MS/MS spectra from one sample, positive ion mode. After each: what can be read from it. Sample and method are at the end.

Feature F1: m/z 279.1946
57.0701 (7, C4H9+), 95.0855 (6, C7H11+ loss of C10H16O3), 97.0648 (6, C6H9O+ loss of C11H18O2), 109.1012 (5, C8H13+ loss of C9H14O3), 111.0805 (5, C7H11O+ loss of C10H16O2), 133.1012 (6, C10H13+ loss of C7H14O3), 149.0232 (5), 153.1273 (18, C10H17O+ loss of C7H10O2), 165.1273 (5, C11H17O+ loss of C6H10O2), 167.0703 (24, C9H11O3+ loss of C8H16), 215.1794 (5, C16H23+ loss of CH2O2 + H2O), 219.1380 (6, C14H19O2+ loss of C3H8O), 219.1743 (6, C15H23O+ loss of C2H4O2), 223.0754 (5), 223.1326 (100, C13H19O3+ loss of C4H8), 233.1322 (12), 233.1534 (7, C15H21O2+ loss of C2H6O), 237.9811 (14), 261.1278 (10), 261.1469 (12), 261.1839 (12, C17H25O2+ loss of H2O), 279.1945 (61, C17H27O3+ (precursor))
ID: Ion C17H27O3+, likely [M+H]+ of C17H26O3; structure open. RT = 17.7 min

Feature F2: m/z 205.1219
93.0698 (7, C7H9+ loss of C6H8O2), 95.0855 (11, C7H11+ loss of C6H6O2), 105.0699 (10, C8H9+ loss of C5H8O2), 107.0855 (11, C8H11+ loss of C5H6O2), 109.1012 (7, C8H13+ loss of C5H4O2), 119.0855 (9, C9H11+ loss of C4H6O2), 121.1011 (13, C9H13+ loss of C4H4O2), 131.0855 (11, C10H11+ loss of C3H6O2), 135.0803 (21, C9H11O+ loss of C4H6O), 135.1169 (10, C10H15+ loss of C3H2O2), 145.1011 (24, C11H13+ loss of C2H4O2), 147.1167 (18, C11H15+ loss of C2H2O2), 149.0962 (13, C10H13O+ loss of C3H4O), 159.1168 (36, C12H15+ loss of CH2O2), 161.1324 (18, C12H17+ loss of CO2), 163.0753 (7, C10H11O2+ loss of C3H6), 163.1116 (12, C11H15O+ loss of C2H2O), 163.1480 (9), 177.1641 (8), 187.1117 (39, C13H15O+ loss of H2O), 187.1480 (45), 205.1223 (100, C13H17O2+ (precursor))
ID: Composition C13H17O2+; not identified further. RT = 17.7 min

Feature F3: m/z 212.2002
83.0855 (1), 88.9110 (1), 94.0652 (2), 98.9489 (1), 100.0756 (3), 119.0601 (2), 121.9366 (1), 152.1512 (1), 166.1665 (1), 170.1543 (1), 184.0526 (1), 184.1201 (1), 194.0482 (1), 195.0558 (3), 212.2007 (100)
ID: [M+H]+ of C13H25NO; best candidate, uncertain: N-Ethyl-4-menthane-3-carboxamide, CCNC(=O)C1CC(C)CCC1C(C)C. RT = 18.2 min

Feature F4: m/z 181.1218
57.0700 (7, C4H9+ loss of C7H8O2), 81.0699 (4, C6H9+ loss of C5H8O2), 83.0855 (13, C6H11+ loss of C5H6O2), 84.9596 (40), 93.0697 (5, C7H9+ loss of C4H8O2), 95.0855 (9, C7H11+ loss of C4H6O2), 102.9703 (7), 107.0854 (9, C8H11+ loss of C3H6O2), 109.1012 (5, C8H13+ loss of C3H4O2), 111.0804 (4, C7H11O+ loss of C4H6O), 116.9857 (5), 121.1011 (16, C9H13+ loss of C2H4O2), 125.0595 (13, C7H9O2+ loss of C4H8), 134.9963 (8), 135.1167 (29, C10H15+ loss of CH2O2), 137.1323 (3, C10H17+ loss of CO2), 139.0757 (3, C8H11O2+ loss of C3H6), 149.0232 (24), 153.1273 (7, C10H17O+ loss of CO), 163.0388 (18), 163.1116 (13, C11H15O+ loss of H2O), 181.1221 (100, C11H17O2+ (precursor))
ID: Ion C11H17O2+, likely [M+H]+ of C11H16O2; structure open. RT = 18.5 min.
Chance of each structure for C11H16O2 [M+H]+: Dihydroactinidiolide, CC1(C)CCCC2(C)OC(=O)C=C12 0.23 | something else 0.77

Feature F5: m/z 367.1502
69.0698 (1, C5H9+), 81.0698 (1, C6H9+), 95.0855 (2, C7H11+), 109.1012 (1, C8H13+), 119.0857 (1, C9H11+), 123.1168 (1, C9H15+), 135.1167 (1, C10H15+), 145.1009 (1, C11H13+), 147.1164 (1, C11H15+), 159.1167 (1, C12H15+), 171.1163 (1, C13H15+ loss of C7H9NaO5), 175.1112 (1, C12H15O+ loss of C8H9NaO4), 185.1317 (1, C14H17+ loss of C6H7NaO5), 307.1313 (1, C18H20NaO3+ loss of C2H4O2), 307.1691 (2), 309.1465 (2), 321.1850 (2), 321.2226 (2), 331.2067 (1), 349.1795 (4), 349.2170 (5), 367.1511 (100, C20H24NaO5+ (precursor))
ID: Tentative composition C20H24NaO5+. This scan alone may not settle the call. RT = 18.5 min

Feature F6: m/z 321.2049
69.0699 (15, C5H9+), 70.0399 (7), 81.0699 (8, C6H9+), 93.0699 (6, C7H9+), 95.0855 (9, C7H11+), 107.0855 (7, C8H11+), 109.1012 (10, C8H13+), 121.1012 (7, C9H13+), 123.1168 (7, C9H15+ loss of C10H14O4), 135.1168 (6, C10H15+ loss of C9H14O4), 149.0233 (24, C8H5O3+ loss of C11H24O), 209.9709 (7), 235.0962 (14, C13H15O4+ loss of C6H14), 243.1738 (52, C17H23O+ loss of C2H6O3), 275.2008 (6, C18H27O2+ loss of CH2O2), 285.1841 (6, C19H25O2+ loss of 2 H2O), 285.2216 (7), 303.1374 (8), 303.1746 (10), 303.1950 (9, C19H27O3+ loss of H2O), 303.2313 (9), 321.2046 (100, C19H29O4+ (precursor))
ID: Ion C19H29O4+, likely [M+H]+ of C19H28O4; structure open. RT = 18.8 min

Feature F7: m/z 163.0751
105.0334 (100, C7H5O+ loss of C3H6O), 163.0752 (58, C10H11O2+ (precursor))
ID: Ion C10H11O2+, likely [M+H]+ of C10H10O2; structure open. RT = 19.0 min.
Chance of each structure for C10H10O2 [M+H]+: Allyl benzoate, C=CCOC(=O)c1ccccc1 0.34 | Benzoylacetone, CC(=O)CC(=O)c1ccccc1 0.09 | 1-hexa-1,3,5-triynoxybutan-2-ol, C#CC#CC#COCC(O)CC 0.03 | something else 0.54

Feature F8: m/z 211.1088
57.0700 (7, C4H9+ loss of C4H11O4P), 98.9841 (100, H4O4P+ loss of C8H16), 169.1011 (8), 211.1115 (18, C8H20O4P+ (precursor))
ID: Ion C8H20O4P+, likely [M+H]+ of C8H19O4P; structure open. RT = 19.0 min

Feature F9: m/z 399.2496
55.0544 (11, C4H7+), 57.0700 (29, C4H9+ from *CCCC), 69.0699 (6, C5H9+), 80.9477 (6), 83.0856 (17, C6H11+), 95.0854 (9, C7H11+), 98.9841 (5, H4O4P+), 101.0961 (25, C6H13O+ from *CCOCCCC), 107.0854 (6, C8H11+), 109.1010 (8, C8H13+), 135.1169 (6, C10H15+), 143.0103 (7, C2H8O5P+), 199.0728 (25, C6H16O5P+), 208.8461 (7), 208.8577 (7), 263.1014 (6), 301.6758 (5), 353.2470 (6, C17H38O5P+ loss of CH2O2), 381.1844 (10), 381.2400 (12, C18H38O6P+ loss of H2O), 381.2779 (8), 399.2494 (100, C18H40O7P+ (precursor))
ID: [M+H]+ of C18H39O7P, probably Tri(butoxyethyl)phosphate, CCCCOCCOP(=O)(OCCOCCCC)OCCOCCCC. RT = 19.5 min.
Chance of each structure for C18H39O7P [M+H]+: Tri(butoxyethyl)phosphate, CCCCOCCOP(=O)(OCCOCCCC)OCCOCCCC 0.79 | tris[2-(2-methylpropoxy)ethyl] phosphate, CC(C)COCCOP(=O)(OCCOCC(C)C)OCCOCC(C)C 0.05 | something else 0.16

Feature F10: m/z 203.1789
57.0700 (6, C4H9+ loss of C11H14), 81.0697 (5, C6H9+ loss of C9H14), 95.0855 (10, C7H11+ loss of C8H12), 105.0698 (9, C8H9+ loss of C7H14), 107.0854 (5, C8H11+ loss of C7H12), 109.1012 (8, C8H13+ loss of C7H10), 114.9613 (41), 119.0855 (10, C9H11+ loss of C6H12), 121.1008 (6, C9H13+ loss of C6H10), 133.1009 (12, C10H13+ loss of C5H10), 143.0854 (3), 145.1013 (3, C11H13+ loss of C4H10), 147.1167 (30, C11H15+ loss of C4H8), 157.1011 (4), 159.1166 (5, C12H15+ loss of C3H8), 161.0957 (6), 161.1324 (11, C12H17+ loss of C3H6), 171.0240 (8), 175.1121 (3), 175.1479 (6, C13H19+ loss of C2H4), 185.1322 (3), 203.1793 (100, C15H23+ (precursor))
ID: Composition C15H23+; not identified further. RT = 19.5 min

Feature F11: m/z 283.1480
57.0700 (15, C4H9+), 69.0700 (5, C5H9+), 81.0697 (4, C6H9+), 83.0856 (6, C6H11+), 89.0598 (6), 95.0855 (7, C7H11+ loss of C5H17O3PS), 97.1012 (6, C7H13+ loss of C5H15O3PS), 109.1012 (8, C8H13+ loss of C4H15O3PS), 114.9612 (96, H4O3PS+ loss of C12H24), 123.1167 (5, C9H15+ loss of C3H13O3PS), 137.1325 (6, C10H17+ loss of C2H11O3PS), 171.0238 (100, C4H12O3PS+ loss of C8H16), 177.0887 (5), 209.1328 (5), 223.0753 (6), 225.1638 (5), 233.2261 (4), 237.1637 (5), 265.1590 (5), 265.1942 (7), 283.1502 (6, C12H28O3PS+ (precursor))
ID: Ion C12H28O3PS+, likely [M+H]+ of C12H27O3PS; structure open. This scan alone may not settle the call. RT = 19.7 min.
Chance of each structure for C12H27O3PS [M+H]+: CCCCOP(=S)(OCCCC)OCCCC 0.10 | 1-[butoxy(butylsulfanyl)phosphoryl]oxybutane, CCCCOP(=O)(OCCCC)SCCCC 0.08 | CC(C)COP(=O)(OCC(C)C)SCC(C)C 0.04 | something else 0.78

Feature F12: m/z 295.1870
71.0856 (3, C5H11+), 81.0699 (4, C6H9+), 83.0855 (3, C6H11+), 95.0857 (5, C7H11+), 98.9844 (3), 109.1013 (5, C8H13+ loss of C7H15NaO4), 121.1011 (4, C9H13+ loss of C6H15NaO4), 123.1168 (3, C9H15+ loss of C6H13NaO4), 133.1015 (3, C10H13+ loss of C5H15NaO4), 135.1167 (3, C10H15+ loss of C5H13NaO4), 137.1324 (3, C10H17+ loss of C5H11NaO4), 147.1166 (3, C11H15+ loss of C4H13NaO4), 149.1326 (4, C11H17+ loss of C4H11NaO4), 161.1320 (3, C12H17+ loss of C3H11NaO4), 183.0628 (4, C7H12NaO4+ loss of C8H16), 245.2263 (5), 249.1633 (3), 277.1234 (3), 277.1585 (3), 277.1942 (3), 277.2146 (3), 295.1877 (100, C15H28NaO4+ (precursor))
ID: Tentative composition C15H28NaO4+. Another ion of the same compound would help confirm this. RT = 19.7 min

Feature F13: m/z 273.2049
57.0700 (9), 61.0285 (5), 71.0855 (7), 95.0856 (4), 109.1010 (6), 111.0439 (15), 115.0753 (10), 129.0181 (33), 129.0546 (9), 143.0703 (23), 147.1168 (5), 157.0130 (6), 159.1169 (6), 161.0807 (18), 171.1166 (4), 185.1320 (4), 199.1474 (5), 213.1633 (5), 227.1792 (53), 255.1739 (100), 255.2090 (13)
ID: Tentative composition C15H29O4+. This scan alone may not settle the call. RT = 19.7 min

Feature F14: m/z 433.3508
55.0544 (7, C4H7+), 73.0648 (100, C4H9O+), 365.2059 (5)
ID: Tentative composition C24H49O6+. RT = 19.7 min

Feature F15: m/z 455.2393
83.0102 (5, C2H4NaO2+), 95.0854 (2, C7H11+), 107.0855 (2, C8H11+), 109.1012 (2, C8H13+), 111.0414 (2, C4H8NaO2+), 112.0493 (3), 121.1010 (2, C9H13+), 127.0364 (6, C4H8NaO3+), 135.1166 (1, C10H15+), 142.0600 (2), 147.1166 (2, C11H15+), 155.0676 (2, C6H12NaO3+), 171.0625 (6, C6H12NaO4+), 207.0361 (6), 213.1096 (6, C9H18NaO4+), 301.6722 (2), 301.6917 (2), 319.1503 (2, C16H24NaO5+ loss of C9H12O), 387.1574 (2), 437.3028 (2), 437.3394 (2), 455.2400 (100, C25H36NaO6+ (precursor))
ID: Tentative composition C25H36NaO6+. RT = 19.9 min

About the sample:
Acquired on: Q Exactive HF
Extract: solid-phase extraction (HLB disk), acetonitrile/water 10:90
Method: LC-HRMS Q Exactive HF, positive mode
Material: river surface water
Setting: river, Luxembourg monitoring
Project: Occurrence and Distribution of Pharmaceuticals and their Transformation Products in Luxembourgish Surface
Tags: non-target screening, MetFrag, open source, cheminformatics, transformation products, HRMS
